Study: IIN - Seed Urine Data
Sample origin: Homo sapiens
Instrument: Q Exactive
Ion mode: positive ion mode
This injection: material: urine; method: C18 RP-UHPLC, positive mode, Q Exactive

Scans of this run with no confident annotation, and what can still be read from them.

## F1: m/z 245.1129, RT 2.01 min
(185.0808 89) <C9H13O4+ loss of CH4N2O>
(182.1539 48)
(167.0703 79) <C9H11O3+ loss of CH6N2O2>
(163.0025 45)
(157.0760 51)
(122.0680 40)
(121.0647 999) <C8H9O+ loss of C2H8N2O4>
(93.0698 37)
(86.0965 96) <C5H12N+ loss of C5H5NO5>
(84.0809 118) <C5H10N+ loss of C5H7NO5>
(61.0401 544)
Result: Tentative composition C10H17N2O5+. The call may need more than this one scan. Estimated probability 0.80.
Ranked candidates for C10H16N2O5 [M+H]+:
33% Prolylglutamic acid, O=C(O)CCC(NC(=O)C1CCCN1)C(=O)O
67% not listed

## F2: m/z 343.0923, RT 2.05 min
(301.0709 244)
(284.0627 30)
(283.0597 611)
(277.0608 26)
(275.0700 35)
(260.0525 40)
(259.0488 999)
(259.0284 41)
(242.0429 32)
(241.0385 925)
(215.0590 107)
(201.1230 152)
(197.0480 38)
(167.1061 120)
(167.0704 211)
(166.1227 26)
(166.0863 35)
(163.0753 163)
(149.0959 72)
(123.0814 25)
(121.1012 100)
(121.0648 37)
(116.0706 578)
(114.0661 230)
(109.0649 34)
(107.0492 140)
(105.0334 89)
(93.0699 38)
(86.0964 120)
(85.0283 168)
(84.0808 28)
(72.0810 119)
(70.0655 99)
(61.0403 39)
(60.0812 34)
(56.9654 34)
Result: Fragments with one fitting formula: 149.0959 C10H13O+, 121.1012 C9H13+, 116.0706 C5H10NO2+, 114.0661 C4H8N3O+, 107.0492 C7H7O+, 86.0964 C5H12N+, 85.0283 C4H5O2+, 72.0810 C4H10N+, 70.0655 C4H8N+. Often a marker: 85.0283 (the acylcarnitine marker); isomers are possible.

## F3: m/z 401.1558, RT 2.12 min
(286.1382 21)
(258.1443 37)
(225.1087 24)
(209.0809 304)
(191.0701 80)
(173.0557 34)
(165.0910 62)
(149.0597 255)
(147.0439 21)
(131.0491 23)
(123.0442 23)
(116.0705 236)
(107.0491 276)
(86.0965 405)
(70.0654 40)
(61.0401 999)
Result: Fragments with one fitting formula: 116.0705 C5H10NO2+, 107.0491 C7H7O+, 86.0965 C5H12N+. Often a marker: 86.0965 (leucine or isoleucine immonium); isomers are possible. Tentative formulas, best first: C17H25N2O9+ 0.31; C18H29N2O4S2+ 0.13.

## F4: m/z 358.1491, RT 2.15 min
(341.1808 91)
(281.0705 21)
(235.1181 26)
(227.0665 25)
(209.0560 32)
(207.1220 33)
(191.0912 25)
(183.0993 151)
(183.0650 35)
(182.1175 32)
(181.0848 22)
(177.1119 49) <C8H17O4+ loss of C8H7NO4>
(175.0966 32)
(165.0910 241) <C10H13O2+ loss of C6H11NO6>
(165.0548 23)
(147.0650 56) <C6H11O4+>
(141.0184 70) <C6H5O4+>
(139.0753 61) <C8H11O2+>
(133.0859 263) <C6H13O3+>
(132.1019 32)
(131.0705 64) <C6H11O3+>
(121.0859 25)
(116.0705 24)
(114.0662 44)
(108.0523 23)
(107.0699 22)
(107.0491 999) <C7H7O+>
(103.0752 31)
(103.0389 551) <C4H7O3+>
(99.0440 21)
(89.0597 398) <C4H9O2+>
(87.0441 153) <C4H7O2+>
(86.0966 69)
(85.0285 46) <C4H5O2+>
(61.0401 22)
Result: Likely formula C16H20O8 ([M+NH4]+, ion C16H24NO8+). Estimated probability 0.86.
Ranked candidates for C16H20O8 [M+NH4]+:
20% CC(=O)CCc1ccc(OC2OC(C(=O)O)C(O)C(O)C2O)cc1 (in silico)
80% not listed

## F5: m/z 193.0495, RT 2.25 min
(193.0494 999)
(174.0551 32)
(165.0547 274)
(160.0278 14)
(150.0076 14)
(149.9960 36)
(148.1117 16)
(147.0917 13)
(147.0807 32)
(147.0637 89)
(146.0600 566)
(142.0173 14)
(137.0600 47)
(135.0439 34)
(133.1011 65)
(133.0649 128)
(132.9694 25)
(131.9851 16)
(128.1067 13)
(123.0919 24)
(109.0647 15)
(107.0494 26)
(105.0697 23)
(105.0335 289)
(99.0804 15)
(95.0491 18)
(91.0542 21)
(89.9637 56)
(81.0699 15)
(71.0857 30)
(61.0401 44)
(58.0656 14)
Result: Tentative composition C10H9O4+.

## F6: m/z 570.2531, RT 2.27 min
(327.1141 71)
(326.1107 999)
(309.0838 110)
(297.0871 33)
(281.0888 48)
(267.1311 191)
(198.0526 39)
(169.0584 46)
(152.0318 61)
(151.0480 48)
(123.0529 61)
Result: Unassigned.

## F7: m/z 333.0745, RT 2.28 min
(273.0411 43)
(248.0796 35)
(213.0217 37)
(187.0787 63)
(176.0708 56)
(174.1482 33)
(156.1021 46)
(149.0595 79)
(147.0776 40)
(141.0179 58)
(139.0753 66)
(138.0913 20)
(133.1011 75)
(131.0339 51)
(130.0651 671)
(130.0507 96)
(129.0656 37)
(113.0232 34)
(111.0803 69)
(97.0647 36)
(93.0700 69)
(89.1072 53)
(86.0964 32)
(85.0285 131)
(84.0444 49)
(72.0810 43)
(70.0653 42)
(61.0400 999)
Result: Tentative formulas, best first: C12H17N2O7S+ 0.79. If right, neutral C12H16N2O7S, [M+H]+. If C12H17N2O7S+: fragment formulas: 187.0787 C9H15O2S+, 176.0708 C10H10NO2+, 156.1021 C8H14NO2+, 149.0595 C9H9O2+, 141.0179 C6H5O4+, 139.0753 C8H11O2+, 133.1011 C10H13+, 131.0339 C5H7O4+, 130.0651 C9H8N+, 130.0507 C5H8NO3+, 111.0803 C7H11O+, 93.0700 C7H9+, 89.1072 C4H13N2+, 85.0285 C4H5O2+, 84.0444 C4H6NO+, 72.0810 C4H10N+, 70.0653 C4H8N+.

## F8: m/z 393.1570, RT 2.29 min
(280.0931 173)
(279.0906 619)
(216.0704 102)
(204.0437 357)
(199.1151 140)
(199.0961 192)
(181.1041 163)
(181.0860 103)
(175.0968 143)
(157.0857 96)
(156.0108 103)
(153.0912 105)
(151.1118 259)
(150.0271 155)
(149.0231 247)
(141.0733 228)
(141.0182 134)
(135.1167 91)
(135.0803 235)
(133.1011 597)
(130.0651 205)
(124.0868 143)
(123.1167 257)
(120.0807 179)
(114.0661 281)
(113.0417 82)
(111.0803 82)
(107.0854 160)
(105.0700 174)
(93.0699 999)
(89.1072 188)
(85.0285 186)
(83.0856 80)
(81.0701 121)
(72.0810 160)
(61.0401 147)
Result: Fragments with one fitting formula: 157.0857 C8H13O3+, 153.0912 C9H13O2+, 151.1118 C10H15O+, 141.0182 C6H5O4+, 135.1167 C10H15+, 135.0803 C9H11O+, 133.1011 C10H13+, 130.0651 C9H8N+, 124.0868 C6H10N3+, 123.1167 C9H15+, 120.0807 C8H10N+, 114.0661 C4H8N3O+, 111.0803 C7H11O+, 107.0854 C8H11+, 105.0700 C8H9+, 93.0699 C7H9+, 89.1072 C4H13N2+, 85.0285 C4H5O2+, 83.0856 C6H11+, 81.0701 C6H9+, 72.0810 C4H10N+. Often a marker: 130.0651 (indole methylene), 120.0807 (phenylalanine immonium); isomers are possible.

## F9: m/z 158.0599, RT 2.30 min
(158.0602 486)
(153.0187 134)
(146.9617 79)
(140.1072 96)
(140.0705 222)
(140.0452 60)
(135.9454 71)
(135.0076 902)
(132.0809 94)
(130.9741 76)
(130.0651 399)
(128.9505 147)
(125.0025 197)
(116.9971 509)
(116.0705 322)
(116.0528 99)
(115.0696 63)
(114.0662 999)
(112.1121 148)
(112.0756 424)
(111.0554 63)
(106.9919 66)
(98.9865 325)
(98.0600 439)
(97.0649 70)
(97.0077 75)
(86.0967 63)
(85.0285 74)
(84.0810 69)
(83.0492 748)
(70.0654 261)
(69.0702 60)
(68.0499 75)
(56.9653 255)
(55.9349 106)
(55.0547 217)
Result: Tentative composition C10H8NO+.

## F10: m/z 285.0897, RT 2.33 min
(285.0925 124) <C12H17N2O4S+ (precursor)>
(260.0801 342)
(249.1117 130)
(242.0957 142)
(242.0695 146)
(239.0844 620) <C11H15N2O2S+ loss of CH2O2>
(231.1015 152)
(221.1172 67)
(216.0906 242)
(210.0918 114)
(207.1016 146) <C12H15O3+ loss of H2N2OS>
(203.1071 181)
(189.0908 130) <C12H13O2+ loss of H4N2O2S>
(180.1020 354) <C10H14NO2+ loss of C2H3NO2S>
(170.0270 892) <C7H8NO2S+ loss of C5H9NO2>
(168.1018 345) <C9H14NO2+ loss of C3H3NO2S>
(161.0961 71) <C11H13O+ loss of CH4N2O3S>
(155.0635 286) <C7H11N2S+ loss of C5H6O4>
(154.0514 67)
(153.0479 999) <C7H9N2S+ loss of C5H8O4>
(150.0549 163) <C8H8NO2+ loss of C4H9NO2S>
(142.1589 215)
(142.0321 851) <C6H8NOS+ loss of C6H9NO3>
(139.0749 66) <C8H11O2+ loss of C4H6N2O2S>
(130.0863 62) <C6H12NO2+ loss of C6H5NO2S>
(130.0498 261) <C5H8NO3+ loss of C7H9NOS>
(122.0599 514) <C7H8NO+ loss of C5H9NO3S>
(121.0758 290) <C7H9N2+ loss of C5H8O4S>
(94.0652 119) <C6H8N+ loss of C6H9NO4S>
(88.0393 209) <C3H6NO2+ loss of C9H11NO2S>
(85.0286 383) <C4H5O2+>
(84.0809 64) <C5H10N+>
(84.0445 67) <C4H6NO+>
(83.0856 70) <C6H11+>
(70.0654 302) <C4H8N+>
(61.0399 226)
Result: Likely formula C12H16N2O4S ([M+H]+, ion C12H17N2O4S+). Estimated probability 0.81.

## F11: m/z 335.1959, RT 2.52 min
(335.1959 125) <C18H27N2O4+ (precursor)>
(271.1107 106)
(192.1385 28)
(191.1259 78)
(190.1226 999) <C12H16NO+ loss of C6H11NO3>
(176.0377 24)
(172.1121 75) <C12H14N+ loss of C6H13NO4>
(170.0600 47) <C11H8NO+ loss of C7H19NO3>
(158.0271 191)
(131.0687 94)
(130.0651 282) <C9H8N+>
(119.0729 113) <C8H9N+•>
(112.0215 30)
(86.0965 59) <C5H12N+>
(85.0284 20)
(70.0654 20)
Result: Tentative composition C18H27N2O4+. Estimated probability 0.59.

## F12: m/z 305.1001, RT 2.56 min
(288.0835 37)
(221.0804 52) <C12H13O4+ loss of C4H4O2>
(181.0501 22)
(179.0702 62) <C10H11O3+ loss of C6H6O3>
(175.0755 26)
(147.0441 232) <C9H7O2+ loss of C7H10O4>
(140.0423 37)
(139.0389 999) <C7H7O3+ loss of C9H10O3>
(137.0597 530) <C8H9O2+ loss of C8H8O4>
(130.0652 41)
(130.0506 22)
(123.0527 46)
(95.0493 24)
(85.0284 57) <C4H5O2+>
Result: [M+H]+ of C16H16O6; best candidate, uncertain: Symplocosidin, COc1cc(C2Oc3cc(O)cc(O)c3CC2O)ccc1O. Likely class: Flavonoids. Estimated probability 0.57.
Ranked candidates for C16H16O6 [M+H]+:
57% Symplocosidin, COc1cc(C2Oc3cc(O)cc(O)c3CC2O)ccc1O
10% 4'-O-Methylcatechin, COc1ccc(C2Oc3cc(O)cc(O)c3CC2O)cc1O
33% not listed

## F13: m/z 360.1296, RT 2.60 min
(325.1284 89)
(300.0834 119)
(299.0797 497)
(255.0894 336)
(237.0799 49)
(231.1711 34)
(217.1339 50)
(215.1756 48)
(213.1231 180)
(199.1802 115)
(184.0963 235) <C9H14NO3+ loss of C6H8O6>
(183.0994 479)
(173.0958 54) <C12H13O+ loss of C3H9NO8>
(167.1069 111) <C10H15O2+ loss of C5H7NO7>
(167.0699 268) <C9H11O3+ loss of C6H11NO6>
(163.0755 40) <C10H11O2+ loss of C5H11NO7>
(159.0291 144) <C6H7O5+>
(149.0962 866) <C10H13O+>
(141.0182 548) <C6H5O4+>
(131.0340 86) <C5H7O4+>
(130.0498 259)
(121.1013 35)
(121.0648 999) <C8H9O+>
(120.0808 98)
(116.0706 99)
(114.0663 126)
(113.0231 129) <C5H5O3+>
(97.0284 39)
(93.0697 37)
(88.0395 41)
(86.0965 691)
(85.0285 252) <C4H5O2+>
(84.0809 37)
(84.0444 133)
(73.0285 51) <C3H5O2+>
(70.0654 318)
Result: Tentative composition C15H22NO9+. This scan alone may not settle the call. Estimated probability 0.59.

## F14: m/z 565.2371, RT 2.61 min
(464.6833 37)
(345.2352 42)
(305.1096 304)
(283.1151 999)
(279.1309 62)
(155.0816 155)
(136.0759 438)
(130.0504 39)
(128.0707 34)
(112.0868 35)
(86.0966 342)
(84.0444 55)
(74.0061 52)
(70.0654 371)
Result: Fragments with one fitting formula: 155.0816 C7H11N2O2+, 136.0759 C8H10NO+, 86.0966 C5H12N+, 84.0444 C4H6NO+, 70.0654 C4H8N+. Often a marker: 136.0759 (tyrosine immonium), 86.0966 (leucine or isoleucine immonium), 70.0654 (proline immonium); isomers are possible. Tentative formulas, best first: C26H34N6NaO7+ 0.13.

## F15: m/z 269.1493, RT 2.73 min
(251.1256 59)
(233.1168 68)
(224.0921 220) <C11H14NO4+ loss of C2H7N>
(215.1070 60)
(213.0757 529)
(205.1221 90)
(195.0652 250) <C10H11O4+ loss of C3H10N2>
(187.1121 96)
(180.1024 35)
(179.1177 60) <C10H15N2O+ loss of C3H6O3>
(177.0546 35)
(169.1016 62)
(165.0911 65) <C10H13O2+ loss of C3H8N2O2>
(152.1064 150) <C9H14NO+ loss of C4H7NO3>
(151.0753 265) <C9H11O2+ loss of C4H10N2O2>
(151.0390 86) <C8H7O3+ loss of C5H14N2O>
(147.0763 318) <C5H11N2O3+ loss of C8H10O>
(145.1015 73) <C11H13+ loss of C2H8N2O4>
(140.1068 193) <C8H14NO+ loss of C5H7NO3>
(135.0438 62) <C8H7O2+ loss of C5H14N2O2>
(130.0498 999) <C5H8NO3+ loss of C8H13NO>
(129.0655 285) <C5H9N2O2+ loss of C8H12O2>
(125.0231 65) <C6H5O3+ loss of C7H16N2O>
(123.0804 415) <C8H11O+ loss of C5H10N2O3>
(121.0648 114) <C8H9O+ loss of C5H12N2O3>
(121.0284 82) <C7H5O2+ loss of C6H16N2O2>
(105.0699 55) <C8H9+ loss of C5H12N2O4>
(101.0709 128) <C4H9N2O+ loss of C9H12O3>
(95.0855 604) <C7H11+ loss of C6H10N2O4>
(93.0699 53) <C7H9+ loss of C6H12N2O4>
(84.0445 361) <C4H6NO+ loss of C9H15NO3>
(83.0605 78) <C4H7N2+ loss of C9H14O4>
(81.0699 136) <C6H9+ loss of C7H12N2O4>
(70.0654 79) <C4H8N+ loss of C9H13NO4>
(67.0547 78) <C5H7+>
(61.0401 87)
Result: Likely formula C13H20N2O4 ([M+H]+, ion C13H21N2O4+). Estimated probability 0.89.
